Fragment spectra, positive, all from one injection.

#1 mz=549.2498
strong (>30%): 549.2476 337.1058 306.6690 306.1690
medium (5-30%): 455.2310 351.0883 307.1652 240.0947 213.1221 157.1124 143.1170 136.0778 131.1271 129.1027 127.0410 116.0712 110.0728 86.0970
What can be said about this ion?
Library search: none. Formula: undetermined. Fragments with one fitting formula: 116.0712 C5H10NO2+, 86.0970 C5H12N+. RT 3.2 min.

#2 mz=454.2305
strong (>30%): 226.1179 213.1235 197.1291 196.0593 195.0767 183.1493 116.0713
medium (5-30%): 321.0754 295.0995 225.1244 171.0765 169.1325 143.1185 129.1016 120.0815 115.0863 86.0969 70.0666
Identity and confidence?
Best ion formula, uncertain: C20H32N5O7+. RT 3.3 min.
Assigned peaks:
- 86.0969 C5H12N+
- 115.0863 C5H11N2O+
- 116.0713 C5H10NO2+
- 120.0815 C8H10N+
- 143.1185 C7H15N2O+
- 171.0765 C7H11N2O3+
- 183.1493 C10H19N2O+
- 195.0767 C9H11N2O3+
- 197.1291 C10H17N2O2+
- 213.1235 C10H17N2O3+
- 225.1244 C11H17N2O3+

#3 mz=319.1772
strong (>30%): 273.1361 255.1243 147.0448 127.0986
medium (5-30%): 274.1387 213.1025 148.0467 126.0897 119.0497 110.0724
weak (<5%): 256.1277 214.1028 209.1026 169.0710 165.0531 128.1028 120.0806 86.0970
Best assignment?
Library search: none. Ranked ion formulas (unconfirmed): C16H23N4O3+, score 0.38. Neutral losses: C2H6O to 273.1361. RT 3.4 min.

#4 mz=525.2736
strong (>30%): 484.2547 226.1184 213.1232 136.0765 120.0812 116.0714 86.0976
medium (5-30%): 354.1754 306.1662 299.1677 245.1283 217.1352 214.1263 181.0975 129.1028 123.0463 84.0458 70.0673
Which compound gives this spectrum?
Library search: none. Formula: undetermined. Fragments with one fitting formula: 136.0765 C8H10NO+, 120.0812 C8H10N+, 116.0714 C5H10NO2+, 86.0976 C5H12N+. Often a marker: 136.0765 (tyrosine immonium), 120.0812 (phenylalanine immonium), 86.0976 (leucine or isoleucine immonium); isomers are possible. RT 3.6 min.

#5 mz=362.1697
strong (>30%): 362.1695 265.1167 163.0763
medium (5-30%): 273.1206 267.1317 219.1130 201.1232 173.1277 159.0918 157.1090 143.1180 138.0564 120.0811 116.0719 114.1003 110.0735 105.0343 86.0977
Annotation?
Tentatively CCC(C)C(NC(=O)C1CCC(=O)N1)C(=O)N1CCCC1C(=O)O or a related isomer (C16H25N3O5, [M+Na]+). This ion alone may not settle the call. RT 3.6 min.
Assigned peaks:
- 86.0977 C5H12N+
- 105.0343 C7H5O+
- 116.0719 C5H10NO2+
- 120.0811 C8H10N+
- 138.0564 C7H8NO2+
- 143.1180 C7H15N2O+
- 159.0918 C10H11N2+
- 163.0763 C10H11O2+
- 201.1232 C9H17N2O3+
- 219.1130 C12H15N2O2+
- 265.1167 C11H18N2NaO4+ (loss of C5H7NO)
- 267.1317 C11H20N2NaO4+ (loss of C5H5NO)
- 273.1206 C13H18N2NaO3+ (loss of C3H7NO2)
- 362.1695 C16H25N3NaO5+ precursor

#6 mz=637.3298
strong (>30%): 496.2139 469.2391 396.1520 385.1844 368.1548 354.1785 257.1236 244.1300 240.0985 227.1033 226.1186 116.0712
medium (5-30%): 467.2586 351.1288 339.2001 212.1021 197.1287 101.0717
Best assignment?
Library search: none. Formula: undetermined. Fragments with one fitting formula: 116.0712 C5H10NO2+, 101.0717 C4H9N2O+. RT 3.7 min.

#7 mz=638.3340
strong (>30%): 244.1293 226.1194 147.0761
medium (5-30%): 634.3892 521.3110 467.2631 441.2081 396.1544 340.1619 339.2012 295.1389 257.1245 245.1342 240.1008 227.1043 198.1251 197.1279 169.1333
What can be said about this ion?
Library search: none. Formula: undetermined. Fragments with one fitting formula: 147.0761 C5H11N2O3+. RT 3.7 min.

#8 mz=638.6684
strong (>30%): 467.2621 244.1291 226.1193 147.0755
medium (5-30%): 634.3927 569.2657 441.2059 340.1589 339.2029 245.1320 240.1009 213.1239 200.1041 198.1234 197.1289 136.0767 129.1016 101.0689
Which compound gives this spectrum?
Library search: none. Formula: undetermined. Fragments with one fitting formula: 136.0767 C8H10NO+. Often a marker: 136.0767 (tyrosine immonium); isomers are possible. RT 3.7 min.

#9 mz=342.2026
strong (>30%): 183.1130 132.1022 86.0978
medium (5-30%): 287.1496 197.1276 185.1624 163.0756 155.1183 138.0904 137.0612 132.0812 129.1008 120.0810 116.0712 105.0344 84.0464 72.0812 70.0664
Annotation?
Best ion formula, uncertain: C16H28N3O5+. RT 3.7 min.
Assigned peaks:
- 72.0812 C4H10N+
- 105.0344 C7H5O+
- 116.0712 C5H10NO2+
- 120.0810 C8H10N+
- 132.0812 C9H10N+
- 132.1022 C6H14NO2+
- 155.1183 C8H15N2O+
- 163.0756 C10H11O2+
- 183.1130 C9H15N2O2+

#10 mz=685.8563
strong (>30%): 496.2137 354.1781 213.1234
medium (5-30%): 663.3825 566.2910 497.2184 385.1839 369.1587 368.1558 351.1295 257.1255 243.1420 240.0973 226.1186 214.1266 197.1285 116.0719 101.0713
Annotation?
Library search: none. Formula: undetermined. Fragments with one fitting formula: 116.0719 C5H10NO2+, 101.0713 C4H9N2O+. RT 3.7 min.

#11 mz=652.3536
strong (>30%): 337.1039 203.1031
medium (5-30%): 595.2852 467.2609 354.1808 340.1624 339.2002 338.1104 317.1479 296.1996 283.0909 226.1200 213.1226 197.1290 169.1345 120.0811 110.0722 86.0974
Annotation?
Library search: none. Formula: undetermined. Fragments with one fitting formula: 169.1345 C9H17N2O+, 120.0811 C8H10N+, 86.0974 C5H12N+. RT 3.7 min.

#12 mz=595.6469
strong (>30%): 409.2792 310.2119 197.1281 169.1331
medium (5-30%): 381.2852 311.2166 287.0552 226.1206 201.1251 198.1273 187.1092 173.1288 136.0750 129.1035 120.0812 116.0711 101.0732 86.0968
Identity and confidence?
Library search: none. Formula: undetermined. Fragments with one fitting formula: 129.1035 C6H13N2O+, 120.0812 C8H10N+, 116.0711 C5H10NO2+, 86.0968 C5H12N+. Often a marker: 86.0968 (leucine or isoleucine immonium); isomers are possible. RT 3.8 min.

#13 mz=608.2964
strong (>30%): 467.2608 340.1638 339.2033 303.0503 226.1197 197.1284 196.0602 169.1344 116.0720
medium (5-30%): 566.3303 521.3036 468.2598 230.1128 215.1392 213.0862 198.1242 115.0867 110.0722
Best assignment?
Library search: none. Formula: undetermined. Fragments with one fitting formula: 169.1344 C9H17N2O+, 116.0720 C5H10NO2+, 115.0867 C5H11N2O+. RT 3.8 min.

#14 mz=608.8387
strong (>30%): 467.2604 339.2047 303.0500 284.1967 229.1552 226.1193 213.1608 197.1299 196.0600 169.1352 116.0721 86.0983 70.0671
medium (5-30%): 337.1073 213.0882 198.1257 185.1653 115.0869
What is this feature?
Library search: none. Formula: undetermined. Fragments with one fitting formula: 115.0869 C5H11N2O+. RT 3.8 min.

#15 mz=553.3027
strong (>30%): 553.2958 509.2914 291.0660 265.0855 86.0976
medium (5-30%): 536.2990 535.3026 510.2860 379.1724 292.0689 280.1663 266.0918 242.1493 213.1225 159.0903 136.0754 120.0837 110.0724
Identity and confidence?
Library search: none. Formula: undetermined. Fragments with one fitting formula: 86.0976 C5H12N+. Often a marker: 86.0976 (leucine or isoleucine immonium); isomers are possible. RT 3.8 min.

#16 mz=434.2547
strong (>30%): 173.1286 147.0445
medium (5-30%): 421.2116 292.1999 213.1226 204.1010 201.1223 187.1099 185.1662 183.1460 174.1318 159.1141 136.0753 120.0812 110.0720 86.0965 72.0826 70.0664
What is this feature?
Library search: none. Formula: undetermined. Fragments with one fitting formula: 120.0812 C8H10N+, 86.0965 C5H12N+. Often a marker: 120.0812 (phenylalanine immonium), 86.0965 (leucine or isoleucine immonium); isomers are possible. RT 3.9 min.

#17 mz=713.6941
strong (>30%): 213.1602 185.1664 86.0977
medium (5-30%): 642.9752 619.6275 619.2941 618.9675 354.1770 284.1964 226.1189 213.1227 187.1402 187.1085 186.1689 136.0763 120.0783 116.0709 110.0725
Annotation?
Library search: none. Ranked ion formulas (unconfirmed): C47H89N2O2+, score 0.15. Fragments with one fitting formula: 136.0763 C8H10NO+, 116.0709 C5H10NO2+, 86.0977 C5H12N+. Often a marker: 86.0977 (leucine or isoleucine immonium); isomers are possible. RT 3.9 min.

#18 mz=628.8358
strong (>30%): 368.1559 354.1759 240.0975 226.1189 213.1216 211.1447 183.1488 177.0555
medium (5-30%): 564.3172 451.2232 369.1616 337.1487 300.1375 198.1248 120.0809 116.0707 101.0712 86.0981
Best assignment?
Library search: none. Formula: undetermined. Fragments with one fitting formula: 120.0809 C8H10N+, 116.0707 C5H10NO2+, 101.0712 C4H9N2O+. Often a marker: 120.0809 (phenylalanine immonium); isomers are possible. RT 3.9 min.

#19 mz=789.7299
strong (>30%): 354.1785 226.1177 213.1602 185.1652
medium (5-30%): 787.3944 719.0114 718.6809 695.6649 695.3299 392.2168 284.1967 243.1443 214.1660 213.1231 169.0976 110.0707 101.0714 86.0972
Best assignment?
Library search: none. Formula: undetermined. Fragments with one fitting formula: 101.0714 C4H9N2O+, 86.0972 C5H12N+. Often a marker: 86.0972 (leucine or isoleucine immonium); isomers are possible. RT 4.0 min.

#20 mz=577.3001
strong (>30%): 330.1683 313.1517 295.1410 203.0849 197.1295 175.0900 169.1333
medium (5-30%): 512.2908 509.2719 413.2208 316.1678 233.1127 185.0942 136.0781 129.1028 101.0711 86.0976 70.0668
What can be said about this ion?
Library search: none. Formula: undetermined. Fragments with one fitting formula: 129.1028 C6H13N2O+, 101.0711 C4H9N2O+, 86.0976 C5H12N+. Often a marker: 86.0976 (leucine or isoleucine immonium); isomers are possible. RT 4.0 min.

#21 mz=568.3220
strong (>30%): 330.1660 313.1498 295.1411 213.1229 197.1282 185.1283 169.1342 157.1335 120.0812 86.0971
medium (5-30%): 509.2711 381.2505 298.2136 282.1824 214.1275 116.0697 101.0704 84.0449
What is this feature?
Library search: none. Formula: undetermined. Fragments with one fitting formula: 120.0812 C8H10N+, 101.0704 C4H9N2O+, 86.0971 C5H12N+, 84.0449 C4H6NO+. Often a marker: 120.0812 (phenylalanine immonium), 86.0971 (leucine or isoleucine immonium), 84.0449 (glutamate or glutamine fragment); isomers are possible. RT 4.1 min.

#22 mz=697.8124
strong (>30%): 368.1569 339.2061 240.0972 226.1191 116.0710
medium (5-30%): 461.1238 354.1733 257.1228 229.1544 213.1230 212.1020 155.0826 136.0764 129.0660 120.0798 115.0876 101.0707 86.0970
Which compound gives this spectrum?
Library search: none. Formula: undetermined. Fragments with one fitting formula: 136.0764 C8H10NO+, 129.0660 C5H9N2O2+, 116.0710 C5H10NO2+, 115.0876 C5H11N2O+, 101.0707 C4H9N2O+, 86.0970 C5H12N+. Often a marker: 136.0764 (tyrosine immonium), 86.0970 (leucine or isoleucine immonium); isomers are possible. RT 4.2 min.

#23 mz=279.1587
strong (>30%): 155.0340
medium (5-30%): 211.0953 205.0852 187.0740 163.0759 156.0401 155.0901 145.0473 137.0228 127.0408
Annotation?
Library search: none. Ranked ion formulas (unconfirmed): C16H23O4+, score 0.13. RT 4.2 min.

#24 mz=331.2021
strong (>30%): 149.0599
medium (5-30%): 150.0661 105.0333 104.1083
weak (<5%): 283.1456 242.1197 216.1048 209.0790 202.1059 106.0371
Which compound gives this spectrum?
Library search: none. Ranked ion formulas (unconfirmed): C19H27N2O3+, score 0.85. If right, neutral C19H26N2O3, [M+H]+. Under C19H27N2O3+: assigned ions: 149.0599 C9H9O2+, 105.0333 C7H5O+, 104.1083 C5H14NO+. RT 4.3 min.

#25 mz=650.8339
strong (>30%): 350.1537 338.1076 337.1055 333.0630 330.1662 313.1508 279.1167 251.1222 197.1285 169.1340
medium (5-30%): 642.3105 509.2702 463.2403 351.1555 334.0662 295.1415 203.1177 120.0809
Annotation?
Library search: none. Formula: undetermined. Fragments with one fitting formula: 120.0809 C8H10N+. RT 4.4 min.

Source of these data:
Source given for the study: food fermentation metagenome
Acquired on: maXis
Preparation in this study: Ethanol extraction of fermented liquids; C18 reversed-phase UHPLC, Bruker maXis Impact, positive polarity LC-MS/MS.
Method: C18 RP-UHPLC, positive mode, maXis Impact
Extract: ethanol
Dataset: GFOP - Food - Plate3 fermentedLQ
Accession: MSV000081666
